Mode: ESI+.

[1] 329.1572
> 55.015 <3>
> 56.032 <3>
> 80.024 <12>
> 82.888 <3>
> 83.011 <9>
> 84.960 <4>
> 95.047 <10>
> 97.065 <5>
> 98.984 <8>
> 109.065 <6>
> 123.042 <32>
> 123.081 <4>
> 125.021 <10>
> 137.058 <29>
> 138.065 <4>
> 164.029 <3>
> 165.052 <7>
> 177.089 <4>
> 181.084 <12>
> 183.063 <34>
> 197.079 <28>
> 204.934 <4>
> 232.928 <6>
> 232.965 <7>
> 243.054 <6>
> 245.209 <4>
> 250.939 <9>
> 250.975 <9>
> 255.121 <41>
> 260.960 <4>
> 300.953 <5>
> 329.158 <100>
Likely formula C14H26O7 ([M+Na]+, ion C14H26NaO7+). Confidence 0.83.
Peaks: 55.015 = CH4NaO+ | 83.011 = C2H4NaO2+ | 95.047 = C4H8NaO+ | 97.065 = C6H9O+ | 109.065 = C7H9O+ | 123.042 = C5H8NaO2+ | 123.081 = C8H11O+ | 125.021 = C4H6NaO3+ | 137.058 = C6H10NaO2+ | 165.052 = C7H10NaO3+ | 177.089 = C9H14NaO2+ | 181.084 = C8H14NaO3+ | 183.063 = C7H12NaO4+ | 197.079 = C8H14NaO4+ | 255.121 = C11H20NaO5+ (loss of C3H6O2) | 329.158 = C14H26NaO7+ (precursor)

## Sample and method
Instrument: Q Exactive
This injection: run type: standard; method: Q Exactive, positive mode; material: chemical standard
Study: MSMS-Chooser Methods - Q Exactive
